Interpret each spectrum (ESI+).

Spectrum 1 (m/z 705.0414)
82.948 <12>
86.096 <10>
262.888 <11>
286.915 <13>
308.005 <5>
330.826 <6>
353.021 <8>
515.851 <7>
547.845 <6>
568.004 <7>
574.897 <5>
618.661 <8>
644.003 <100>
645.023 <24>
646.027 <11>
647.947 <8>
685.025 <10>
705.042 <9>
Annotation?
Neutral losses: C2H4O2 to 645.023. Small ions: 86.096 C5H12N+. Retention 0.5 min.

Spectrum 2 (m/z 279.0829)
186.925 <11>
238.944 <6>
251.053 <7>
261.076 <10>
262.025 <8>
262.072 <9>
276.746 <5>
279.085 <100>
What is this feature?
Ion formula probably C12H16NaO6+. A better scan would help confirm this. Retention 2.7 min.

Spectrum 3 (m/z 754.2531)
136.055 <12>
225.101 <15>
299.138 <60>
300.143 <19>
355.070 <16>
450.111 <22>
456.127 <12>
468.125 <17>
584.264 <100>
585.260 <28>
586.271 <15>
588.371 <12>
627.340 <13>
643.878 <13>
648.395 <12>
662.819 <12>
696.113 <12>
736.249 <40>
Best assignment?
Formula candidates: C34H44NO18+, score 0.23. Retention 3.9 min.

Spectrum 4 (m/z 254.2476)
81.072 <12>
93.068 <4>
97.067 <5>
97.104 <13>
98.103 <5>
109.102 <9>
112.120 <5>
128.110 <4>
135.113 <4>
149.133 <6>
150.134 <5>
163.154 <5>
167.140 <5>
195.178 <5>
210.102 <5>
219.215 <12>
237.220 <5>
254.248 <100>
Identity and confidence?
Ion formula probably C16H32NO+. Retention 4.8 min.

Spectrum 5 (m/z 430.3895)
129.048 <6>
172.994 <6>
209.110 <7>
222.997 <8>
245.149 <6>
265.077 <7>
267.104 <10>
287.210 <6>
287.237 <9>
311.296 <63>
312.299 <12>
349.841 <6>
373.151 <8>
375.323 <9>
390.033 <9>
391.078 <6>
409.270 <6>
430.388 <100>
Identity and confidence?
Ion formula probably C25H52NO4+. Retention 4.9 min.

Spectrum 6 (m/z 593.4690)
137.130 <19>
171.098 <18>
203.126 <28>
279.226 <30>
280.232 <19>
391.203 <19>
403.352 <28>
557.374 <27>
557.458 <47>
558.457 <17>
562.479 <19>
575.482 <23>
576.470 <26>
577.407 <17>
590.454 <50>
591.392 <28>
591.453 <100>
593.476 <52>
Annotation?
Ion formula probably C36H63O6+. What was isolated is the M+2 isotope of that ion. Retention 5.6 min.

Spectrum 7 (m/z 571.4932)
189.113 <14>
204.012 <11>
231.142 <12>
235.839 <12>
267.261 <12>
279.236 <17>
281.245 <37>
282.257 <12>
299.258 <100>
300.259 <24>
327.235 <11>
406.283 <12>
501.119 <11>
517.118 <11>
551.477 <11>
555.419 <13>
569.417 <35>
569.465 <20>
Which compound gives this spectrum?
Ion formula probably C34H67O6+. Retention 5.7 min.

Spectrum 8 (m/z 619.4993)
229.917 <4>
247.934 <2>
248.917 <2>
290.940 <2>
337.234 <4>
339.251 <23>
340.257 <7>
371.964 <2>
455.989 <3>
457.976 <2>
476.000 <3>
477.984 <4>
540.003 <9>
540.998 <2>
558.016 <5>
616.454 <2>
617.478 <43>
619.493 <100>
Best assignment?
Ion formula probably C38H67O6+. A better scan would help confirm this. Retention 5.9 min.

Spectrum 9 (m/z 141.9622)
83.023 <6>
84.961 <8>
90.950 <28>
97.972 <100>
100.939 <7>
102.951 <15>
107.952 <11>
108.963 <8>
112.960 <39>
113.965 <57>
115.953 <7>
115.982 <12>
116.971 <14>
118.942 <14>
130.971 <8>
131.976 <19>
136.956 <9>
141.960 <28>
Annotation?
Likely inorganic or metal-containing ion. Retention 7.6 min.

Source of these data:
Species: Homo sapiens
Acquired on: maXis
Title: DrugMetabolism
Keywords: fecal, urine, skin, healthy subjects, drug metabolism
